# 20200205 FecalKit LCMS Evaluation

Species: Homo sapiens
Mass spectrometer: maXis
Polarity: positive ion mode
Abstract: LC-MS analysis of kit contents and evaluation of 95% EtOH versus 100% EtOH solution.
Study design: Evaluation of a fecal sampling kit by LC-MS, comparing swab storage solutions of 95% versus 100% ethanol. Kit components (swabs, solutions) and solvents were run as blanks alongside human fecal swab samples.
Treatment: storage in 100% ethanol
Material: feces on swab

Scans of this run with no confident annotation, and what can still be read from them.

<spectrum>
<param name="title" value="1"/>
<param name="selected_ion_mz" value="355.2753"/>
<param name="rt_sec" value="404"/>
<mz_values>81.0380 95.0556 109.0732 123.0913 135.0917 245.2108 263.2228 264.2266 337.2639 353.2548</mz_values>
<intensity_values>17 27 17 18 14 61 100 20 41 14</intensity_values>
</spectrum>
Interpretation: Precursor loses H2O to 337.2639. Fragments with one fitting formula: 135.0917 C8H11N2+, 123.0913 C7H11N2+. No confident formula. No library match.

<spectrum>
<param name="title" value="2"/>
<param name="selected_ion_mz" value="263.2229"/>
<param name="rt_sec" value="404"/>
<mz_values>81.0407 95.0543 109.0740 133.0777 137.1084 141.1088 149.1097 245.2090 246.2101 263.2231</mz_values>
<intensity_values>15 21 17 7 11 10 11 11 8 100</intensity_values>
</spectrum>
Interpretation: No confident formula. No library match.

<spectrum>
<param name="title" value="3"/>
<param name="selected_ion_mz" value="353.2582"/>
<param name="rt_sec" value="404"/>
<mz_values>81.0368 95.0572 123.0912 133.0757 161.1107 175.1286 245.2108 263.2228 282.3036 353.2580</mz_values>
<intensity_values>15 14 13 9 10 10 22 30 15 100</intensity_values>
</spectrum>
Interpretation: Fragments with one fitting formula: 133.0757 C8H9N2+, 123.0912 C7H11N2+. No confident formula. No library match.

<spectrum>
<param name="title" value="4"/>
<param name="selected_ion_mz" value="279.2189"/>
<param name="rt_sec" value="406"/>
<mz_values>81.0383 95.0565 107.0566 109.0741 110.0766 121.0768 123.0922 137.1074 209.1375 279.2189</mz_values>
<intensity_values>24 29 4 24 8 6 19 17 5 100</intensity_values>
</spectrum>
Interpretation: Fragments with one fitting formula: 137.1074 C8H13N2+, 123.0922 C7H11N2+. No confident formula. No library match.

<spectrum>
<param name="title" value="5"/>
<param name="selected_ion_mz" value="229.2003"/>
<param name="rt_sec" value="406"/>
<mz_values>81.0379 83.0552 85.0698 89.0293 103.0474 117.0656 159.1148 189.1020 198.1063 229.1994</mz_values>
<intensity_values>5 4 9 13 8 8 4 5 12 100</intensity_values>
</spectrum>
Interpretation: No confident formula. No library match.

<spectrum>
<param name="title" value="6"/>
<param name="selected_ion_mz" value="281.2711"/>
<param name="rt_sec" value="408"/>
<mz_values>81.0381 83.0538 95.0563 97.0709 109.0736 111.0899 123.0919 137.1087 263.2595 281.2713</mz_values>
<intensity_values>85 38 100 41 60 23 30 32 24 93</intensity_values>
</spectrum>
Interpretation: Precursor loses H2O to 263.2595. Fragments with one fitting formula: 123.0919 C7H11N2+. No confident formula. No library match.

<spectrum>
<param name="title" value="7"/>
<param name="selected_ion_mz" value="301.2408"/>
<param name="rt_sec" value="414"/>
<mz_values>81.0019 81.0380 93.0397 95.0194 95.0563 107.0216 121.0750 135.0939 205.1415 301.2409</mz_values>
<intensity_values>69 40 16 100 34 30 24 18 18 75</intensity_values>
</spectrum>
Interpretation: No confident formula. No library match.

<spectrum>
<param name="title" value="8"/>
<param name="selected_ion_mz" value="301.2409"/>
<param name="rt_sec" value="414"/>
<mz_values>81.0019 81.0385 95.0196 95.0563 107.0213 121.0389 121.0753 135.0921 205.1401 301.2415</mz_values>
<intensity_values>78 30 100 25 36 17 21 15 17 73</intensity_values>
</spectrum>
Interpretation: Fragments with one fitting formula: 135.0921 C8H11N2+. No confident formula. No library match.
